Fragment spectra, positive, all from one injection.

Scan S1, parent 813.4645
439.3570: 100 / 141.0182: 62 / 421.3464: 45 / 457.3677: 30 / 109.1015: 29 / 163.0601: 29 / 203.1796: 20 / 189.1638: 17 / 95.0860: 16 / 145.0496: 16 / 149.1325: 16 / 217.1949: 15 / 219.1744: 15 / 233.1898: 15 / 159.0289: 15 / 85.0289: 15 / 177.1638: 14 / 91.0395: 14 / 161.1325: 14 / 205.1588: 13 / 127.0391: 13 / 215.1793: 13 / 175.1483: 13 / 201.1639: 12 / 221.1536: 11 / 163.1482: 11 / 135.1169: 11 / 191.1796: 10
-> [M+H]+ of C42H68O15; a weak lead is Kudzusaponin SA1, CC1(C)CC2C3=CCC4C5(C)CCC(OC6OC(C(=O)O)C(O)C(O)C6OC6OC(CO)C(O)C(O)C6O)C(C)(CO)C5CCC4(C)C3(C)CCC2(C)C(O)C1O or something close to it. Eluted at 341 s.
Chance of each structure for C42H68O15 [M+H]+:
  0.16 Kudzusaponin SA1, CC1(C)CC2C3=CCC4C5(C)CCC(OC6OC(C(=O)O)C(O)C(O)C6OC6OC(CO)C(O)C(O)C6O)C(C)(CO)C5CCC4(C)C3(C)CCC2(C)C(O)C1O
  0.84 not listed

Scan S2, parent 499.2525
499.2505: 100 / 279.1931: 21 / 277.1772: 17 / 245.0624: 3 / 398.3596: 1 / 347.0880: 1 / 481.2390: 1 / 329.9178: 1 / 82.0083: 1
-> Candidate ion formulas, none certain: C23H40NaO10+ (73% of fragment height). Eluted at 311 s.

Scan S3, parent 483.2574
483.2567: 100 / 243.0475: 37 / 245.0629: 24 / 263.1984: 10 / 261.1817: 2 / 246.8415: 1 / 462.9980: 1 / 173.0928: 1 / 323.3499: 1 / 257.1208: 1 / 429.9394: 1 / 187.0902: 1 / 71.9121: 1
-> Ion formula probably C23H40NaO9+. Eluted at 332 s.

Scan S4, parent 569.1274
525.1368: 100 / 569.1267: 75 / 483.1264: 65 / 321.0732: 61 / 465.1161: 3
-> Neutral losses: CO2 to 525.1368, C3H2O3 to 483.1264. Peaks explained: 525.1368 C25H26NaO11+, 321.0732 C17H14NaO5+. [M+Na]+ of C26H26O13; probably 6''-O-Malonylwistin, COc1ccc(-c2coc3cc(OC4OC(COC(=O)CC(=O)O)C(O)C(O)C4O)c(OC)cc3c2=O)cc1 or a near isomer. Eluted at 341 s.
Chance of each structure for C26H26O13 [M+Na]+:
  0.17 6''-O-Malonylwistin, COc1ccc(-c2coc3cc(OC4OC(COC(=O)CC(=O)O)C(O)C(O)C4O)c(OC)cc3c2=O)cc1
  0.83 not listed

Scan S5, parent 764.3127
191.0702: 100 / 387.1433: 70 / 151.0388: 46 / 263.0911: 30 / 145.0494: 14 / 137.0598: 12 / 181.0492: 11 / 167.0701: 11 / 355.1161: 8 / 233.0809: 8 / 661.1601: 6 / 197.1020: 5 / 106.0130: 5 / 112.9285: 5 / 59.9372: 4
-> [M+NH4]+ of C37H46O16; a weak lead is COc1cc(C2OC(c3cc(OC)c(OC(CO)C(O)c4ccc(OC5OC(CO)C(O)C(O)C5O)c(OC)c4)c(OC)c3)C3COCC23)ccc1O or something close to it. Class: Lignan glycosides. Eluted at 309 s.

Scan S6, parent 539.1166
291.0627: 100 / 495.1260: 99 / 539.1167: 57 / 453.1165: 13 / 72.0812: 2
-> Neutral losses: CO2 to 495.1260, C3H2O3 to 453.1165. [M+Na]+ of C25H24O12; a weak lead is 6'-Malonyl Ononin, COc1ccc(-c2coc3cc(OC4OC(COC(=O)CC(=O)O)C(O)C(O)C4O)ccc3c2=O)cc1 or something close to it. Class: Isoflavonoids. Eluted at 335 s.
Chance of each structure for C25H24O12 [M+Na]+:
  0.64 6'-Malonyl Ononin, COc1ccc(-c2coc3cc(OC4OC(COC(=O)CC(=O)O)C(O)C(O)C4O)ccc3c2=O)cc1
  0.36 not listed

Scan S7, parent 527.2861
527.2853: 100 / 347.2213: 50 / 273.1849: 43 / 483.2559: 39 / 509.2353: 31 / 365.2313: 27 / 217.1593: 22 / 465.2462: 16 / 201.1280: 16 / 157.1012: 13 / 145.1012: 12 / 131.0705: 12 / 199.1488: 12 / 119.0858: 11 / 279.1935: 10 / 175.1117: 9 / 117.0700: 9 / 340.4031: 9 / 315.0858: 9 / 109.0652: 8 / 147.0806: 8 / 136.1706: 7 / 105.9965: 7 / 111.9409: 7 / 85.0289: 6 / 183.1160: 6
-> Neutral losses: C6H12O6 to 347.2213. Composition C27H43O10+; not identified further. This scan alone may not settle the call. Eluted at 330 s.

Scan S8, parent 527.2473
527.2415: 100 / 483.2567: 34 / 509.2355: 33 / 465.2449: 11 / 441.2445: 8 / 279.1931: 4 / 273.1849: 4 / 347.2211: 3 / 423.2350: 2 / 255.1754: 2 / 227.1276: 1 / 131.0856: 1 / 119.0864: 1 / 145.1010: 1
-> Neutral losses: H2O to 509.2355, CO2 to 483.2567. Candidate ion formulas, none certain: C24H40NaO11+ (100% of fragment height); C25H36N4NaO7+ (100% of fragment height). If right, neutral C24H40O11, [M+Na]+. Under C24H40NaO11+: peaks explained: 509.2355 C24H38NaO10+, 483.2567 C23H40NaO9+, 465.2449 C23H38NaO8+, 441.2445 C21H38NaO8+. Eluted at 327 s.

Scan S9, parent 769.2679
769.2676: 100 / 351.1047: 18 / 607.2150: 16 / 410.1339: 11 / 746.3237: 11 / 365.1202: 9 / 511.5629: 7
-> Neutral losses: C6H10O5 to 607.2150. [M+Na]+ of C37H46O16; a weak lead is COc1cc(C2OC(c3cc(OC)c(OC(CO)C(O)c4ccc(OC5OC(CO)C(O)C(O)C5O)c(OC)c4)c(OC)c3)C3COCC23)ccc1O or something close to it. Eluted at 308 s.

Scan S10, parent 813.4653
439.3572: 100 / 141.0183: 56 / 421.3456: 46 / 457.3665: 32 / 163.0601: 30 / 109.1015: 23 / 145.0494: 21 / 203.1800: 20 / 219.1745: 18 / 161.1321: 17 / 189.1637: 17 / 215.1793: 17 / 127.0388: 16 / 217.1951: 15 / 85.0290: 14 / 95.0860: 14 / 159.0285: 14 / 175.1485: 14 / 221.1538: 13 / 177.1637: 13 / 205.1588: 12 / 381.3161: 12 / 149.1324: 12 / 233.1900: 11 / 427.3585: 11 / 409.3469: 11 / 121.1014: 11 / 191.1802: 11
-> [M+H]+ of C42H68O15; a weak lead is Kudzusaponin SA1, CC1(C)CC2C3=CCC4C5(C)CCC(OC6OC(C(=O)O)C(O)C(O)C6OC6OC(CO)C(O)C(O)C6O)C(C)(CO)C5CCC4(C)C3(C)CCC2(C)C(O)C1O or something close to it. Eluted at 340 s.
Chance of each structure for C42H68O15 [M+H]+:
  0.16 Kudzusaponin SA1, CC1(C)CC2C3=CCC4C5(C)CCC(OC6OC(C(=O)O)C(O)C(O)C6OC6OC(CO)C(O)C(O)C6O)C(C)(CO)C5CCC4(C)C3(C)CCC2(C)C(O)C1O
  0.84 not listed

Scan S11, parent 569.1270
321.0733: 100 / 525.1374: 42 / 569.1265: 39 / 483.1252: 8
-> Neutral losses: CO2 to 525.1374. [M+Na]+ of C26H26O13; probably 6''-O-Malonylwistin, COc1ccc(-c2coc3cc(OC4OC(COC(=O)CC(=O)O)C(O)C(O)C4O)c(OC)cc3c2=O)cc1 or a near isomer. Eluted at 333 s.
Chance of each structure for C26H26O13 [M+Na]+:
  0.17 6''-O-Malonylwistin, COc1ccc(-c2coc3cc(OC4OC(COC(=O)CC(=O)O)C(O)C(O)C4O)c(OC)cc3c2=O)cc1
  0.83 not listed

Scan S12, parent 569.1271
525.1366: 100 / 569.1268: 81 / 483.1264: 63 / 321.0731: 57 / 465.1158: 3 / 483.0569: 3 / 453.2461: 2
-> Neutral losses: CO2 to 525.1366, C3H2O3 to 483.1264. [M+Na]+ of C26H26O13; probably 6''-O-Malonylwistin, COc1ccc(-c2coc3cc(OC4OC(COC(=O)CC(=O)O)C(O)C(O)C4O)c(OC)cc3c2=O)cc1 or a near isomer. Eluted at 343 s.
Chance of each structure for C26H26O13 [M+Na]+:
  0.17 6''-O-Malonylwistin, COc1ccc(-c2coc3cc(OC4OC(COC(=O)CC(=O)O)C(O)C(O)C4O)c(OC)cc3c2=O)cc1
  0.83 not listed

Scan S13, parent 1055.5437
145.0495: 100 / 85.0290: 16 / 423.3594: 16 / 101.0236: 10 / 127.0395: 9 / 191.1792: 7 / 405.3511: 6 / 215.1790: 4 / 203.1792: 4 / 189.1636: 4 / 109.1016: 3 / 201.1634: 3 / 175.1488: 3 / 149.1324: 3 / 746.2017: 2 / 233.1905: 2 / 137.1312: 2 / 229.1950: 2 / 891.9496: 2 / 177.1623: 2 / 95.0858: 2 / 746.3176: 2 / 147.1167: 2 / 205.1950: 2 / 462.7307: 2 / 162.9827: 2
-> Ion formula probably C53H83O21+. This scan alone may not settle the call. Eluted at 337 s.

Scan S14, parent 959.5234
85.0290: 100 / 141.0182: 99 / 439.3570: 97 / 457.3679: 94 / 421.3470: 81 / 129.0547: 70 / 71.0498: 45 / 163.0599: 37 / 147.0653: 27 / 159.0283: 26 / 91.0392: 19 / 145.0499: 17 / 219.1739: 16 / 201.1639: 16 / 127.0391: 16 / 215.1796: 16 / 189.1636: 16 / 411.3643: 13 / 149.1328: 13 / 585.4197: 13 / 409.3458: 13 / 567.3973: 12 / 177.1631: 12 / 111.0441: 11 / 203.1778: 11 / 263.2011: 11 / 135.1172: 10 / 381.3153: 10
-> Fragment formulas: 457.3679 C30H49O3+, 439.3570 C30H47O2+, 421.3470 C30H45O+, 141.0182 C6H5O4+, 129.0547 C6H9O3+, 85.0290 C4H5O2+. [M+H]+ of C48H78O19; a weak lead is soyasaponin A3, CC1OC(OC2C(OC3C(OC4CCC5(C)C(CCC6(C)C5CC=C5C7CC(C)(C)C(O)C(O)C7(C)CCC56C)C4(C)CO)OC(C(=O)O)C(O)C3O)OC(CO)C(O)C2O)C(O)C(O)C1O or something close to it. Eluted at 318 s.
Chance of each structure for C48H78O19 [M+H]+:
  0.20 CC1OC(OC2C(OC3C(OC4CCC5(C)C(CCC6(C)C5CC=C5C7CC(C)(CO)CC(O)C7(C)CCC56C)C4(C)CO)OC(C(=O)O)C(O)C3O)OC(CO)C(O)C2O)C(O)C(O)C1O
  0.10 soyasaponin A3, CC1OC(OC2C(OC3C(OC4CCC5(C)C(CCC6(C)C5CC=C5C7CC(C)(C)C(O)C(O)C7(C)CCC56C)C4(C)CO)OC(C(=O)O)C(O)C3O)OC(CO)C(O)C2O)C(O)C(O)C1O
  0.70 not listed

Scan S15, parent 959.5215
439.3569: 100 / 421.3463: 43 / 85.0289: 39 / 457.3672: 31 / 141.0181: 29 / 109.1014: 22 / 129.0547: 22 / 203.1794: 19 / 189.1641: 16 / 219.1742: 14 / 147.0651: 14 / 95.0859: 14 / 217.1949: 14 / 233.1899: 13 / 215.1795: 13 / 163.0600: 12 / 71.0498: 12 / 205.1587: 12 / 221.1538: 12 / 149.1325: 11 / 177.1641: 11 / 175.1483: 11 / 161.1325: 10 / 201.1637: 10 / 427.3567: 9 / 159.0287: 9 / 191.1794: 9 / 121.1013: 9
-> [M+H]+ of C48H78O19; a weak lead is soyasaponin A3, CC1OC(OC2C(OC3C(OC4CCC5(C)C(CCC6(C)C5CC=C5C7CC(C)(C)C(O)C(O)C7(C)CCC56C)C4(C)CO)OC(C(=O)O)C(O)C3O)OC(CO)C(O)C2O)C(O)C(O)C1O or something close to it. Eluted at 335 s.
Chance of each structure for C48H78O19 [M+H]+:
  0.20 CC1OC(OC2C(OC3C(OC4CCC5(C)C(CCC6(C)C5CC=C5C7CC(C)(CO)CC(O)C7(C)CCC56C)C4(C)CO)OC(C(=O)O)C(O)C3O)OC(CO)C(O)C2O)C(O)C(O)C1O
  0.10 soyasaponin A3, CC1OC(OC2C(OC3C(OC4CCC5(C)C(CCC6(C)C5CC=C5C7CC(C)(C)C(O)C(O)C7(C)CCC56C)C4(C)CO)OC(C(=O)O)C(O)C3O)OC(CO)C(O)C2O)C(O)C(O)C1O
  0.70 not listed

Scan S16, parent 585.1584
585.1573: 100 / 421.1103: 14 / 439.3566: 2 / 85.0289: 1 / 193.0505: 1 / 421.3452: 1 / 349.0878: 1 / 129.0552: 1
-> Ion C27H30NaO13+, likely [M+Na]+ of C27H30O13; structure open. Eluted at 314 s.

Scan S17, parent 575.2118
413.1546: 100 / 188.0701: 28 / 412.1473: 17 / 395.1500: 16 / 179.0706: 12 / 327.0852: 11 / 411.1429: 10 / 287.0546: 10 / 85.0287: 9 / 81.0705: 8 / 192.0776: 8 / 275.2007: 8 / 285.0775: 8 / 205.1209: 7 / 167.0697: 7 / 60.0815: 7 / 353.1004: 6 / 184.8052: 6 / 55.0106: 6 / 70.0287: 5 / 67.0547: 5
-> Neutral losses: C6H12O6 to 395.1500. Composition C27H36NaO12+; not identified further. This scan alone may not settle the call. Eluted at 334 s.

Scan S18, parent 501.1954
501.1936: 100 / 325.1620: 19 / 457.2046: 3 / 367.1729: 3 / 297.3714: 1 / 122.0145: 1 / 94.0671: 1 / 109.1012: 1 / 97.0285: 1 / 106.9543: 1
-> Neutral losses: CO2 to 457.2046, C6H8O6 to 325.1620. Ion formula probably C21H34NaO12+. This scan alone may not settle the call. Eluted at 322 s.

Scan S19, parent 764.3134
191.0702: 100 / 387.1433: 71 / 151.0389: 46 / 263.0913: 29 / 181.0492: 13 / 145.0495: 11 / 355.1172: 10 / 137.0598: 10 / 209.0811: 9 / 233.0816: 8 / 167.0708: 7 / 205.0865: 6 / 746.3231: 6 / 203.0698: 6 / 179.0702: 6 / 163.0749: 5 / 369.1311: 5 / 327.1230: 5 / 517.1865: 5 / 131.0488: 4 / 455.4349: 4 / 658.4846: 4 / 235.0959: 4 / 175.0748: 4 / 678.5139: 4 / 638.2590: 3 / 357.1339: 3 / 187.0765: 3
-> Fragment formulas: 387.1433 C21H23O7+, 263.0913 C14H15O5+, 191.0702 C11H11O3+, 151.0389 C8H7O3+. [M+NH4]+ of C37H46O16; a weak lead is COc1cc(C2OC(c3cc(OC)c(OC(CO)C(O)c4ccc(OC5OC(CO)C(O)C(O)C5O)c(OC)c4)c(OC)c3)C3COCC23)ccc1O or something close to it. Class: Lignan glycosides. Eluted at 308 s.

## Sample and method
Organism or sample type: Parryella filifolia
Instrument: Orbitrap Fusion
Setting: botanical garden, adult live plants
Data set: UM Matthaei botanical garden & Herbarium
